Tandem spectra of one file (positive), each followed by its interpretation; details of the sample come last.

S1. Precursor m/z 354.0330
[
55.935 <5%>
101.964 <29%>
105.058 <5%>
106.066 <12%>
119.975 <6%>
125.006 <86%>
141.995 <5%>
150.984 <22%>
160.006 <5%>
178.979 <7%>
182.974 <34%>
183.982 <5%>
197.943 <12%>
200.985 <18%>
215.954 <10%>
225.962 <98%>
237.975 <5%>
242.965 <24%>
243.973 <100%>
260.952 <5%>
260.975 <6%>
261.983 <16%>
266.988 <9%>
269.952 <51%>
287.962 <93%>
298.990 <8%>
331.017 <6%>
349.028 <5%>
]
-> Likely inorganic or metal-containing ion. It comes off at 23 s.

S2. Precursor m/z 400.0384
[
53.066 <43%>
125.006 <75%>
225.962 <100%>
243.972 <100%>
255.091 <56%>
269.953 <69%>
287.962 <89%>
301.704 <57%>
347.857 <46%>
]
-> Likely inorganic or metal-containing ion. It comes off at 24 s.

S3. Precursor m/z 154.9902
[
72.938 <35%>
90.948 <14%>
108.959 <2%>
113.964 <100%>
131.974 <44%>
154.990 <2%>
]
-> Likely inorganic or metal-containing ion. It comes off at 25 s.

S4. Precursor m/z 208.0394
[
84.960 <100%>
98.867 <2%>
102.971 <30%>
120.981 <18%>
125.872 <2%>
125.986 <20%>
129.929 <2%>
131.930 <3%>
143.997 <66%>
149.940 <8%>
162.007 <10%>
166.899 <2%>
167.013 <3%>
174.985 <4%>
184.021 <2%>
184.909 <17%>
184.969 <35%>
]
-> Likely calcium adduct ion: CaC7H10N3O2+. It comes off at 25 s.

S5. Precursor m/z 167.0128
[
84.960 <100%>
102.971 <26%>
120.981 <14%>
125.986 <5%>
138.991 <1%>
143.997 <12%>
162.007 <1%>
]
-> Likely inorganic or metal-containing ion. It comes off at 26 s.

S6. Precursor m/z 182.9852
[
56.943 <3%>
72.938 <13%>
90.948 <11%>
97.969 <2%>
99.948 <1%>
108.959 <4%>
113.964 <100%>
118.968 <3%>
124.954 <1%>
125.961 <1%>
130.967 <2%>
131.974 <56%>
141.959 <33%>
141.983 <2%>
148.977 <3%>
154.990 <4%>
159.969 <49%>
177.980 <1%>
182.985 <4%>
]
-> Likely inorganic or metal-containing ion. It comes off at 26 s.

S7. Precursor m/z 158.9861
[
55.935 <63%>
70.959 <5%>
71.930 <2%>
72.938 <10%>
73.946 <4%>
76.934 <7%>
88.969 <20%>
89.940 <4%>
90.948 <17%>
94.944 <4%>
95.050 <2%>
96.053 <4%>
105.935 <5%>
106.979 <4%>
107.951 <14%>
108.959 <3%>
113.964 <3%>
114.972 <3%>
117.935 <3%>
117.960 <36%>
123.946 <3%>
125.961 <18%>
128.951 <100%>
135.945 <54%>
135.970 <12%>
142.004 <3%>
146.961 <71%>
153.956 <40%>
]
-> Likely inorganic or metal-containing ion. It comes off at 27 s.

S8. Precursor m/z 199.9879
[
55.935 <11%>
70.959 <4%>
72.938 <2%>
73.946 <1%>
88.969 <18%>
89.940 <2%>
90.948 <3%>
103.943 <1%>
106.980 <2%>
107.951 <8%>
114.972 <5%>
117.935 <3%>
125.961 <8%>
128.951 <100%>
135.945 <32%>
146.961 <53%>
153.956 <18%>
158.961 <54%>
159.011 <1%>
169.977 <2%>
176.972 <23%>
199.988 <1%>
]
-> Likely inorganic or metal-containing ion. It comes off at 28 s.

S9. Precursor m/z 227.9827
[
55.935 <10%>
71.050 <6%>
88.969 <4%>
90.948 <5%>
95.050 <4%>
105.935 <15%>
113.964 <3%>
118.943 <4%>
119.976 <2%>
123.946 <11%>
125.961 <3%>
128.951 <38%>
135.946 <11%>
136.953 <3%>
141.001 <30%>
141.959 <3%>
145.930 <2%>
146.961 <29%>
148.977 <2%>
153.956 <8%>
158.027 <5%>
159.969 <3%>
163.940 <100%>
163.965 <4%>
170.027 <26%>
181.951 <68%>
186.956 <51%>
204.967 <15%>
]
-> Likely inorganic or metal-containing ion. It comes off at 28 s.

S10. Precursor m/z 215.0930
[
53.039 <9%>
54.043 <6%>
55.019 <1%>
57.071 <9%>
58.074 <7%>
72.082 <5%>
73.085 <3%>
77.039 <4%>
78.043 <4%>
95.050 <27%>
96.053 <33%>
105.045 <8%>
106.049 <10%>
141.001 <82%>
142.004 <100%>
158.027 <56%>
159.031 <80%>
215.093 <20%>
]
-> Losses from the precursor: C4H8 to 159.031. Low-mass fragments fit 105.045 C6H5N2+, 95.050 C6H7O+, 57.071 C4H9+, 53.039 C4H5+. It comes off at 28 s.

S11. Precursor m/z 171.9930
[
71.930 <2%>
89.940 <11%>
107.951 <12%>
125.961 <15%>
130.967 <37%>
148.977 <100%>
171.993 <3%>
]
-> Likely inorganic or metal-containing ion. It comes off at 29 s.

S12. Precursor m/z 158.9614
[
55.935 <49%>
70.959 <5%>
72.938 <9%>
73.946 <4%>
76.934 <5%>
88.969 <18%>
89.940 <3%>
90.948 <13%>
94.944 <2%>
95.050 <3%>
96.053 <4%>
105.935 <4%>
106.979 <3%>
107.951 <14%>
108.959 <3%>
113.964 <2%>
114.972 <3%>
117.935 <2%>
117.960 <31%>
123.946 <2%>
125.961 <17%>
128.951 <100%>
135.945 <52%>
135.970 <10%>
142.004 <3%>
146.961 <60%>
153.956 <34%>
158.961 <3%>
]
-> Likely inorganic or metal-containing ion. It comes off at 29 s.

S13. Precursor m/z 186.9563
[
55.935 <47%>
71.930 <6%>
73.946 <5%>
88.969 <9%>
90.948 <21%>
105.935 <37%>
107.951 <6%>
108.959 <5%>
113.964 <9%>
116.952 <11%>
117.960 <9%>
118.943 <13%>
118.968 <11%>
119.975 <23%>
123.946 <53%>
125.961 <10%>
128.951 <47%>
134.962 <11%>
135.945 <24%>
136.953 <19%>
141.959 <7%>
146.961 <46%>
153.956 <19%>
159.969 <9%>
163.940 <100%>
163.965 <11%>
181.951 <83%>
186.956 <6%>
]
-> Likely inorganic or metal-containing ion. It comes off at 29 s.

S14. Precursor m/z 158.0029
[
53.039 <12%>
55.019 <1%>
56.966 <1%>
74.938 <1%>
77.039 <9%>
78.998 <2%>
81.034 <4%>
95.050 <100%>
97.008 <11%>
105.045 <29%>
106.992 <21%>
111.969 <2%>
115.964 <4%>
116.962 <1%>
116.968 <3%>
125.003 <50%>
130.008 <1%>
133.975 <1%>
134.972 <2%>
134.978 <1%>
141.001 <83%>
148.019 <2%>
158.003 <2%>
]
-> Low-mass fragments fit 77.039 C6H5+, 53.039 C4H5+. It comes off at 29 s.

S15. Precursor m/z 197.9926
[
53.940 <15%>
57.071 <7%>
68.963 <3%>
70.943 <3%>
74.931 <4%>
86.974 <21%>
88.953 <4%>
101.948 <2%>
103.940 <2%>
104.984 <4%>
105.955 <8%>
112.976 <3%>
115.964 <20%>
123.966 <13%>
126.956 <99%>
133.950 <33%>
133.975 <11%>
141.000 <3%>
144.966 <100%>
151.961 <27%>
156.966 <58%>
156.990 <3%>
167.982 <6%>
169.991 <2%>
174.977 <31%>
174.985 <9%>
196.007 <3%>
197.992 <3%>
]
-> Likely inorganic or metal-containing ion. It comes off at 29 s.

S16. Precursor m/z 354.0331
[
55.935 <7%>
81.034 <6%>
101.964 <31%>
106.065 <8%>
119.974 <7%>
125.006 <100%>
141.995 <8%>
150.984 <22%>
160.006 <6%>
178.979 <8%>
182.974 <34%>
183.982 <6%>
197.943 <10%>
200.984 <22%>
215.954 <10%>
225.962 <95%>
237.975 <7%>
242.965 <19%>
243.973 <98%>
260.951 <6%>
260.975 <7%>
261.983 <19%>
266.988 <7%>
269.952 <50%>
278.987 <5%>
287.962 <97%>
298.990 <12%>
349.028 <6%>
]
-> Likely inorganic or metal-containing ion. It comes off at 30 s.

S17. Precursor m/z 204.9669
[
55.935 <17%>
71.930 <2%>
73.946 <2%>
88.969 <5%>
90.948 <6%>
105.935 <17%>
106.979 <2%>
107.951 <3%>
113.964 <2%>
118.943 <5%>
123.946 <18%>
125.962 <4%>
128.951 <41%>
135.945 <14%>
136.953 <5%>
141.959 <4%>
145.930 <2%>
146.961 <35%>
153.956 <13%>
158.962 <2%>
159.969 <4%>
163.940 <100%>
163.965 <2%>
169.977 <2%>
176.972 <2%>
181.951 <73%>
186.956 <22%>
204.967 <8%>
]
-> Likely inorganic or metal-containing ion. It comes off at 30 s.

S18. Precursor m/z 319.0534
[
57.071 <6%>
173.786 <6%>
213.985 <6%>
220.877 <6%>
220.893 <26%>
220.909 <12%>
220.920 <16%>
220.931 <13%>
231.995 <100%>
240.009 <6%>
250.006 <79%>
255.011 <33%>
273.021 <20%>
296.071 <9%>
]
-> Likely inorganic or metal-containing ion. A better scan would help confirm this. It comes off at 30 s.

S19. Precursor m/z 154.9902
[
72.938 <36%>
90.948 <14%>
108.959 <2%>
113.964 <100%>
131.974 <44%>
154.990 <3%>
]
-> Likely inorganic or metal-containing ion. It comes off at 31 s.

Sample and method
Source given for the study: environmental samples
Preparation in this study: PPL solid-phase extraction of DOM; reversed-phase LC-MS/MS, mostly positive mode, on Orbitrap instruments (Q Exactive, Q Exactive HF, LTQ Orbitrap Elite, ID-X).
Sample: extract: PPL solid-phase extraction; material: algae extract 45% in marine DOM; method: laboratory 8
Project: DOM LC-MS/MS Interlab Comparison 2020 COMPILED Dataset
Tags: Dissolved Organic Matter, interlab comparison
